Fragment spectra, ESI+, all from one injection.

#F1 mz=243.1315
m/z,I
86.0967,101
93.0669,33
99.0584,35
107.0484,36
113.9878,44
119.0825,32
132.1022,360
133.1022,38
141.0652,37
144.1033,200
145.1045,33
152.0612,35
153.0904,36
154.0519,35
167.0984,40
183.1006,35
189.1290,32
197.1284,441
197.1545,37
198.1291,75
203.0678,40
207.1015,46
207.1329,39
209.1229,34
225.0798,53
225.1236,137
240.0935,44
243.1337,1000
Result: Tentative composition C11H19N2O4+. Class: Carboxylic acids and derivatives. (p = 0.53). Elutes at 2.4 min.
Chance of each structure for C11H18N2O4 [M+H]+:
0.39 Pyroglutamylleucine, CC(C)CC(NC(=O)C1CCC(=O)N1)C(=O)O
0.61 none of these
Peaks:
243.1337 = C11H19N2O4+ precursor
225.1236 = C11H17N2O3+
197.1284 = C10H17N2O2+
183.1006 = C10H15O3+
153.0904 = C9H13O2+
144.1033 = C7H14NO2+
141.0652 = C6H9N2O2+
133.1022 = C10H13+
132.1022 = C6H14NO2+
119.0825 = C4H11N2O2+
107.0484 = C7H7O+
93.0669 = C2H9N2O2+
86.0967 = C5H12N+

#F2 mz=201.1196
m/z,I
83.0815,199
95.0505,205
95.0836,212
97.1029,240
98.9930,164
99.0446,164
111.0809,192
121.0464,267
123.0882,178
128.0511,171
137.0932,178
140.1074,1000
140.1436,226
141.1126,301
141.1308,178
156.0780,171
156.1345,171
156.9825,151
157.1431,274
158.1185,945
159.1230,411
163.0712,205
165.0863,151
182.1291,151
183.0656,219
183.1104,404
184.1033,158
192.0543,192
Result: Neutral losses: H2O to 183.1104. By mass alone: 140.1436 C9H18N+. Elutes at 2.1 min.

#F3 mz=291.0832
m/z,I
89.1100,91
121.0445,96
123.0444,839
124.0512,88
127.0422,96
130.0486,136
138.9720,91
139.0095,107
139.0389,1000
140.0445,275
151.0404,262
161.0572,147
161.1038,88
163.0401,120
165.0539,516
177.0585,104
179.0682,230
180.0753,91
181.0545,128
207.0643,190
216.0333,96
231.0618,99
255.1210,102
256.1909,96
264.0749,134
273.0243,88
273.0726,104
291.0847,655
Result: Tentative composition C15H15O6+. Class: Flavonoids. (p = 0.84). Elutes at 2.0 min.
Chance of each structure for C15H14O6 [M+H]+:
0.26 epicatechin, Oc1cc(O)c2c(c1)OC(c1ccc(O)c(O)c1)C(O)C2
0.05 2-(2,3-dihydroxyphenyl)-3,4-dihydro-2H-chromene-3,5,7-triol, Oc1cc(O)c2c(c1)OC(c1cccc(O)c1O)C(O)C2
0.69 none of these
Peaks:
291.0847 = C15H15O6+ precursor
207.0643 = C11H11O4+
179.0682 = C10H11O3+
165.0539 = C9H9O3+
163.0401 = C9H7O3+
151.0404 = C8H7O3+
139.0389 = C7H7O3+
123.0444 = C7H7O2+

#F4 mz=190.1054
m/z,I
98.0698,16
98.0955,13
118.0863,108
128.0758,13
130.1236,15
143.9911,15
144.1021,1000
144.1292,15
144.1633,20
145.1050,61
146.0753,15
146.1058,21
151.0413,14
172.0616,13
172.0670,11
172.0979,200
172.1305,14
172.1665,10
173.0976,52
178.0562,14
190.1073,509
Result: The ion is C8H16NO4+. Class: Carboxylic acids and derivatives. This scan alone may not settle the call. (p = 0.95). Elutes at 2.1 min.
Peaks:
190.1073 = C8H16NO4+ precursor
172.0979 = C8H14NO3+
144.1021 = C7H14NO2+
118.0863 = C5H12NO2+

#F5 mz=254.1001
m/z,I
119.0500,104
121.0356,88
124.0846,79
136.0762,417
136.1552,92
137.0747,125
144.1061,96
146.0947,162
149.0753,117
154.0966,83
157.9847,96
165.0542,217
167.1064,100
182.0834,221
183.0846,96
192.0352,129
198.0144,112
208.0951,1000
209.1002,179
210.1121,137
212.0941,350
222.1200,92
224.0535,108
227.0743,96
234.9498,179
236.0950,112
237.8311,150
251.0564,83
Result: Tentatively N-Lactoyl-tyrosine (N-Lac-Tyr), CC(O)C(=O)NC(Cc1ccc(O)cc1)C(=O)O or a related isomer (C12H15NO5, [M+H]+). Class: Carboxylic acids and derivatives. (p = 0.56). Elutes at 2.0 min.
Chance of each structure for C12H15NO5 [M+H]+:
0.40 N-Lactoyl-tyrosine (N-Lac-Tyr), CC(O)C(=O)NC(Cc1ccc(O)cc1)C(=O)O
0.13 COCC(=O)NC(Cc1ccc(O)cc1)C(=O)O
0.47 none of these
Peaks:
224.0535 = C10H10NO5+
212.0941 = C10H14NO4+
210.1121 = C11H16NO3+
208.0951 = C11H14NO3+
182.0834 = C9H12NO3+
167.1064 = C10H15O2+
165.0542 = C9H9O3+
146.0947 = C10H12N+
136.0762 = C8H10NO+
119.0500 = C8H7O+

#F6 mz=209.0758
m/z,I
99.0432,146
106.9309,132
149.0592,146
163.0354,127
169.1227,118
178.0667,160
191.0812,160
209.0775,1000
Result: Tentative composition C9H14NaO4+. This scan alone may not settle the call. Elutes at 2.3 min.

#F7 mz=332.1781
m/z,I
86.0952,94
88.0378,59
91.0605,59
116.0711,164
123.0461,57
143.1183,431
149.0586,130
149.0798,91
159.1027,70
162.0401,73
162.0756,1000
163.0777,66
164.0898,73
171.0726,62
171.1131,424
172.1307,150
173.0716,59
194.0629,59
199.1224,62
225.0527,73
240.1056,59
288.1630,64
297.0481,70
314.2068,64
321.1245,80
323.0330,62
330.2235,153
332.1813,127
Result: Tentative composition C14H26N3O6+. This scan alone may not settle the call. (p = 0.69). Elutes at 2.4 min.
Peaks:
332.1813 = C14H26N3O6+ precursor
199.1224 = C13H15N2+
173.0716 = C10H9N2O+
171.1131 = C8H15N2O2+
162.0756 = C6H12NO4+
162.0401 = C5H8NO5+
159.1027 = C8H15O3+
149.0798 = C6H13O4+
143.1183 = C7H15N2O+
116.0711 = C5H10NO2+
88.0378 = C3H6NO2+
86.0952 = C5H12N+

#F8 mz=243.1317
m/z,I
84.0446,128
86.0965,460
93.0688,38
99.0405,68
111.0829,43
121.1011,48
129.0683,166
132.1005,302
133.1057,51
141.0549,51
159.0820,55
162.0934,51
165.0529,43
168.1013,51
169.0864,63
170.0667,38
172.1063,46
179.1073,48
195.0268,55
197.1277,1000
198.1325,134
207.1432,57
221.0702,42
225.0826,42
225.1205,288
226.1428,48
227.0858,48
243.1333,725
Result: Tentatively Pyroglutamylleucine, CC(C)CC(NC(=O)C1CCC(=O)N1)C(=O)O or a related isomer (C11H18N2O4, [M+H]+). Class: Carboxylic acids and derivatives. (p = 0.51). Elutes at 2.3 min.
Chance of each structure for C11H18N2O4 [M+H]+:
0.43 Pyroglutamylleucine, CC(C)CC(NC(=O)C1CCC(=O)N1)C(=O)O
0.09 PyroglutamylIsoleucine, CCC(C)C(NC(=O)C1CCC(=O)N1)C(=O)O
0.48 none of these
Peaks:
243.1333 = C11H19N2O4+ precursor
197.1277 = C10H17N2O2+
169.0864 = C9H13O3+
168.1013 = C9H14NO2+
165.0529 = C9H9O3+
162.0934 = C10H12NO+
141.0549 = C7H9O3+
132.1005 = C6H14NO2+
129.0683 = C10H9+
121.1011 = C9H13+
86.0965 = C5H12N+
84.0446 = C4H6NO+

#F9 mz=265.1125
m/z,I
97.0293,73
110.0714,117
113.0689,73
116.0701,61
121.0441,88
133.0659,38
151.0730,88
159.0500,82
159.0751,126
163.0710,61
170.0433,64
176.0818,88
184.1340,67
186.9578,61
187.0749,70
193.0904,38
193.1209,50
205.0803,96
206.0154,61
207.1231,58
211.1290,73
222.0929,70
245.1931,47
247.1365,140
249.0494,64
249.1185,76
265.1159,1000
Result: Tentative composition C11H18N2NaO4+. This ion alone may not settle the call. (p = 0.68). Elutes at 2.3 min.
Peaks:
265.1159 = C11H18N2NaO4+ precursor
193.1209 = C10H18NaO2+
187.0749 = C10H12NaO2+
184.1340 = C10H18NO2+
163.0710 = C5H11N2O4+
133.0659 = C9H9O+
116.0701 = C5H10NO2+
113.0689 = C3H10N2NaO+
97.0293 = C5H5O2+

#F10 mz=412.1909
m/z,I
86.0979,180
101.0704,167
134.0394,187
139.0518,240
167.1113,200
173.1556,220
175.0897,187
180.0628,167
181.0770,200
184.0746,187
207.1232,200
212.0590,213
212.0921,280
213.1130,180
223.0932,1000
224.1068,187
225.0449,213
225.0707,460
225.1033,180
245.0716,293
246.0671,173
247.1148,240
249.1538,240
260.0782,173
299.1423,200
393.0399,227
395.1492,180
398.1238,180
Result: By mass alone: 173.1556 C10H21O2+, 101.0704 C4H9N2O+, 86.0979 C5H12N+. Elutes at 2.1 min.

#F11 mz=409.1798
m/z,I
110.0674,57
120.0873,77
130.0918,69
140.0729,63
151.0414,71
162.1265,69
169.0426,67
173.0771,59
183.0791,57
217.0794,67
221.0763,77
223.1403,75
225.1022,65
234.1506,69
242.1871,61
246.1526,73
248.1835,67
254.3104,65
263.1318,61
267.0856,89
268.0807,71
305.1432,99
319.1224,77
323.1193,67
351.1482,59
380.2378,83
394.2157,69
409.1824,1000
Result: Tentative composition C19H30NaO8+. This ion alone may not settle the call. Elutes at 2.4 min.

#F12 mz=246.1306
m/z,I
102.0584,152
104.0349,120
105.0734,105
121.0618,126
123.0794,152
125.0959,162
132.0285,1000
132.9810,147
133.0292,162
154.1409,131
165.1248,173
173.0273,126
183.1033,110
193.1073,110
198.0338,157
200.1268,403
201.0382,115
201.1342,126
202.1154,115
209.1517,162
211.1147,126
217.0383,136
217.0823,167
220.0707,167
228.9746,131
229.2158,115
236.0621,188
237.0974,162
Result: Tentative composition C11H20NO5+. This scan alone may not settle the call. Elutes at 2.1 min.

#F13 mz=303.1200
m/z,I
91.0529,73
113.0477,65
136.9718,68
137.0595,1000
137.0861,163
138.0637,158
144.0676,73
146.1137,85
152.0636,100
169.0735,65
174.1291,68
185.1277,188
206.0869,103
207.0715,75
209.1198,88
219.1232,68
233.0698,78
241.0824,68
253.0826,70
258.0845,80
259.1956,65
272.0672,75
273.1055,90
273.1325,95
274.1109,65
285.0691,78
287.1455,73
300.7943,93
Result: Tentative composition C17H19O5+. This scan alone may not settle the call. (p = 0.75). Elutes at 2.2 min.
Peaks:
137.0595 = C8H9O2+
91.0529 = C7H7+

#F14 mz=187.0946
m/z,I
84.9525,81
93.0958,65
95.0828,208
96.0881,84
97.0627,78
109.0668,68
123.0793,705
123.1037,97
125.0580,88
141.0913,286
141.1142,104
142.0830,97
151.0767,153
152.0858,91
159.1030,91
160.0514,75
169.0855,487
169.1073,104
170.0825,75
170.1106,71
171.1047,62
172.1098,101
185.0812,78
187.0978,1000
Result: Tentative composition C9H15O4+. (p = 0.74). Elutes at 2.4 min.
Peaks:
187.0978 = C9H15O4+ precursor
169.0855 = C9H13O3+
159.1030 = C8H15O3+
151.0767 = C9H11O2+
141.0913 = C8H13O2+
125.0580 = C7H9O2+
123.0793 = C8H11O+

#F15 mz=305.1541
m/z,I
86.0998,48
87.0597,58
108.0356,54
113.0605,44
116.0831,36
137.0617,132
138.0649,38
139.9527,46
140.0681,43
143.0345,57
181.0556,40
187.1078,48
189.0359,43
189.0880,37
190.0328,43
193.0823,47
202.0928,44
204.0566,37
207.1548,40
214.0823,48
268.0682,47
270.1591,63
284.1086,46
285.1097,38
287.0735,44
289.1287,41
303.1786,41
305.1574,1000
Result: Tentative composition C12H26NaO7+. This ion alone may not settle the call. Elutes at 2.1 min.

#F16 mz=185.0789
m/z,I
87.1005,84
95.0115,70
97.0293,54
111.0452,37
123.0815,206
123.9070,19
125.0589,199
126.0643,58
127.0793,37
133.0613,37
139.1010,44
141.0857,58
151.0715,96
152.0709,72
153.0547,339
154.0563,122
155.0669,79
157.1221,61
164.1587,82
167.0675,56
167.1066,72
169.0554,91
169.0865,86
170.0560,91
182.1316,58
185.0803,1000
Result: The ion is C9H13O4+. This scan alone may not settle the call. Elutes at 2.3 min.

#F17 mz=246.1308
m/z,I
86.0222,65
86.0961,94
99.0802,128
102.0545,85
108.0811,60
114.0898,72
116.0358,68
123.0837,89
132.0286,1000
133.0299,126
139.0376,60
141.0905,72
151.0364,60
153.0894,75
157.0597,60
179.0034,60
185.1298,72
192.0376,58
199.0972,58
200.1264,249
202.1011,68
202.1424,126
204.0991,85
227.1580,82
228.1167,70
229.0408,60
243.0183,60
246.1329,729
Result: Tentative composition C11H20NO5+. This scan alone may not settle the call. (p = 0.69). Elutes at 2.1 min.
Peaks:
246.1329 = C11H20NO5+ precursor
202.1424 = C10H20NO3+
200.1264 = C10H18NO3+
199.0972 = C10H15O4+
153.0894 = C9H13O2+
141.0905 = C8H13O2+
132.0286 = C4H6NO4+
116.0358 = C4H6NO3+
114.0898 = C6H12NO+
108.0811 = C7H10N+
102.0545 = C4H8NO2+
99.0802 = C6H11O+
86.0961 = C5H12N+
86.0222 = C3H4NO2+

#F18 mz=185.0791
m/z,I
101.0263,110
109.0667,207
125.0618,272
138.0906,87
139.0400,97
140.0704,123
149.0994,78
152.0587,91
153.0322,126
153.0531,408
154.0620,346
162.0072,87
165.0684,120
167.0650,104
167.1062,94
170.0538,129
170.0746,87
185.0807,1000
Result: C9H13O4+; most likely C9H12O4 as [M+H]+. No structure assigned. Elutes at 2.2 min.

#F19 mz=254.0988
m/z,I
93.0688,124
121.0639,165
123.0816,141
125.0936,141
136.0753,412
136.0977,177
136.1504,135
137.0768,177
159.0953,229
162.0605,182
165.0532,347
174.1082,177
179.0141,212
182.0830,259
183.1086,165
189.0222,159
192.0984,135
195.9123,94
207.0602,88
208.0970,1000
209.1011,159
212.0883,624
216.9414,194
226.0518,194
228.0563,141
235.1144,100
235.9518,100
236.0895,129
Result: Tentative composition C12H16NO5+. This scan alone may not settle the call. Elutes at 2.0 min.

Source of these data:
Sample origin: Homo sapiens
Instrument: maXis
Study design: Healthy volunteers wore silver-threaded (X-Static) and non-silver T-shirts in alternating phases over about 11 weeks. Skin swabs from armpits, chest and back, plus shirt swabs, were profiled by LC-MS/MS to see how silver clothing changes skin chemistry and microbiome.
Time: Week 4
Method: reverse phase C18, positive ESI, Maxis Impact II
Material: skin swab, upper back
Clinical group: healthy
Project: Lululemon clothes study
Keywords: clothes, beauty
